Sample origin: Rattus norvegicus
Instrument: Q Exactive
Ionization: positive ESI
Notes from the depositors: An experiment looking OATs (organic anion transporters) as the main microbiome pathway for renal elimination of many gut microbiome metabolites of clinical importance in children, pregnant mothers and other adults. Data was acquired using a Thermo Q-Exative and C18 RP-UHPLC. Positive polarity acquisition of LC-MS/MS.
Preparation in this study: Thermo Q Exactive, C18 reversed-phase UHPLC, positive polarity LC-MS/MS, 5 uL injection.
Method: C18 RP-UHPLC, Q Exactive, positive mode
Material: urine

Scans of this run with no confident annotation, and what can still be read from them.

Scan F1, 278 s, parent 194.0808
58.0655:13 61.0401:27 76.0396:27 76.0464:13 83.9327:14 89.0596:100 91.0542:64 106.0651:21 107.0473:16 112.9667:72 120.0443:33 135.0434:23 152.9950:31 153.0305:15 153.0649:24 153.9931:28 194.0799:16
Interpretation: Likely formula C10H11NO3 ([M+H]+, ion C10H12NO3+).
Peak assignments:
  58.0655 C3H8N+
  76.0396 C2H6NO2+
  89.0596 C4H9O2+
  91.0542 C7H7+
  106.0651 C7H8N+ (C3H4O3 lost)
  120.0443 C7H6NO+ (C3H6O2 lost)
  135.0434 C8H7O2+ (C2H5NO lost)
  194.0799 C10H12NO3+ (precursor)
Ranked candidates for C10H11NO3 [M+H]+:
  0.39 Phenylacetylglycine, O=C(O)CNC(=O)Cc1ccccc1
  0.05 N-acetyl-alpha-phenylglycine, CC(=O)NC(C(=O)O)c1ccccc1
  0.56 other

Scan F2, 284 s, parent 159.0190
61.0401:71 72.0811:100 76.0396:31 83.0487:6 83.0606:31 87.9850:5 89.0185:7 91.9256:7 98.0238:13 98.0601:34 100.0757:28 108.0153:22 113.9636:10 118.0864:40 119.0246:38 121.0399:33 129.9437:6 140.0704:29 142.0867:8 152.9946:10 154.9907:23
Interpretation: Small ions: 76.0396 C2H6NO2+.

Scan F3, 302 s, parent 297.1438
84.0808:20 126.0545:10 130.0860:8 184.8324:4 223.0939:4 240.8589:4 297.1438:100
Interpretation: Likely formula C14H20N2O5 ([M+H]+, ion C14H21N2O5+). Class: Carboxylic acids and derivatives.
Peak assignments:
  84.0808 C5H10N+
  126.0545 C6H8NO2+
  130.0860 C6H12NO2+
  297.1438 C14H21N2O5+ (precursor)
Ranked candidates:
  0.07 CC(=O)NC(CCCCn1ccc(=O)c(O)c1C)C(=O)O as [M+H]+ (in silico)
  0.06 CC(=O)NC(CCCCn1cc(O)c(=O)cc1C)C(=O)O as [M+H]+ (in silico)
  0.05 CC(=O)NC(CCCC[n+]1cc(O)cc(CO)c1)C(=O)O as [M]+
  0.82 other

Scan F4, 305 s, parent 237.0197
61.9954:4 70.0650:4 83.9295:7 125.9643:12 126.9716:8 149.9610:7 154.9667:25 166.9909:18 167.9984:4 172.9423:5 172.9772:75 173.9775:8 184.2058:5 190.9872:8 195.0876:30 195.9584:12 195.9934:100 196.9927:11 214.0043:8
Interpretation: Likely inorganic or metal-containing ion.

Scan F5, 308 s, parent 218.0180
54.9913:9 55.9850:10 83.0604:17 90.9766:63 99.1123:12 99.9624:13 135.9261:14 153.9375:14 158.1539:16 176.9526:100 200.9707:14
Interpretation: Likely inorganic or metal-containing ion.

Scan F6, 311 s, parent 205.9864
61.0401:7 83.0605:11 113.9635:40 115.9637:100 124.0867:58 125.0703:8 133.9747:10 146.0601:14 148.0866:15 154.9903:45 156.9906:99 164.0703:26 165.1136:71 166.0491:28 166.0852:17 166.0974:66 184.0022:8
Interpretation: Unassigned.

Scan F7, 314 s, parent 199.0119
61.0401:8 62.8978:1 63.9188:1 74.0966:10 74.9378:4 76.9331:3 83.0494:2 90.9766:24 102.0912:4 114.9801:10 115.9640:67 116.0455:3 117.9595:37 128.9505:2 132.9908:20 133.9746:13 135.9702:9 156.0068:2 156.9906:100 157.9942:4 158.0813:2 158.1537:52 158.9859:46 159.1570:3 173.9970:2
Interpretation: No confident match or formula.

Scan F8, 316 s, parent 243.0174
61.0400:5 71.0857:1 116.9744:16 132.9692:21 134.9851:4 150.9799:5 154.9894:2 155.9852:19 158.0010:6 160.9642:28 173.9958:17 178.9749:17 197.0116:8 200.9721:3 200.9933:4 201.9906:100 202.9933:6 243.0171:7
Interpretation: Likely inorganic or metal-containing ion.

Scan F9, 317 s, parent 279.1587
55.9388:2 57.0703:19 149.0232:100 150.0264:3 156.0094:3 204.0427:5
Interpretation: Likely formula C16H22O4 ([M+H]+, ion C16H23O4+). Class: Benzene and substituted derivatives.
Peak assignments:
  57.0703 C4H9+
  149.0232 C8H5O3+
Ranked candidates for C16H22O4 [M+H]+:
  0.30 Dibutyl phthalate, CCCCOC(=O)c1ccccc1C(=O)OCCCC
  0.06 Diisobutyl phthalate, CC(C)COC(=O)c1ccccc1C(=O)OCC(C)C
  0.64 other

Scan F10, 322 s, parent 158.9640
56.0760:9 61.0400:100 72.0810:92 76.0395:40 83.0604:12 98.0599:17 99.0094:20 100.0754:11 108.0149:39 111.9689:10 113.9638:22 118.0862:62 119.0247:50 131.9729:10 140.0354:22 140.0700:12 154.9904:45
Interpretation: Unknown.

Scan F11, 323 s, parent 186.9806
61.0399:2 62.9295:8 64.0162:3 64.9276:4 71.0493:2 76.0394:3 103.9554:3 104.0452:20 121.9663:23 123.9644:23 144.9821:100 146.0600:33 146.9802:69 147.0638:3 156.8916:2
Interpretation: Likely inorganic or metal-containing ion.

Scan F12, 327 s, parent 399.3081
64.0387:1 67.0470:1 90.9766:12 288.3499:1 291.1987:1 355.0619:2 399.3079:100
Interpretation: Ion formula C21H44NaO5+; adduct and structure open. This ion alone may not settle the call.

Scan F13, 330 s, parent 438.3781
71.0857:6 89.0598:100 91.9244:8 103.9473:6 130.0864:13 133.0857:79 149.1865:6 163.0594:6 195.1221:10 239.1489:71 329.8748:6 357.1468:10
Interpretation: Likely formula C23H48O6 ([M+NH4]+, ion C23H52NO6+). Class: Organooxygen compounds.
Peak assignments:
  71.0857 C5H11+
  163.0594 C6H11O5+
  195.1221 C8H19O5+
  239.1489 C10H23O6+
Ranked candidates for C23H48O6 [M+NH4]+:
  0.13 2-[2-[2-[2-(2-tridecoxyethoxy)ethoxy]ethoxy]ethoxy]ethanol, CCCCCCCCCCCCCOCCOCCOCCOCCOCCO
  0.08 CCCCCCCCCCCC(C)OCCOCCOCCOCCOCCO (in silico)
  0.03 CCCCCCCC(CCCCC)OCCOCCOCCOCCOCCO
  0.76 other

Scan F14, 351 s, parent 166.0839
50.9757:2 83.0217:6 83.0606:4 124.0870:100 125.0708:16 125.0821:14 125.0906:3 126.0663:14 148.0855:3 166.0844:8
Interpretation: Small ions: 126.0663 C5H8N3O+, 125.0821 C5H9N4+, 125.0708 C6H9N2O+, 124.0870 C6H10N3+.
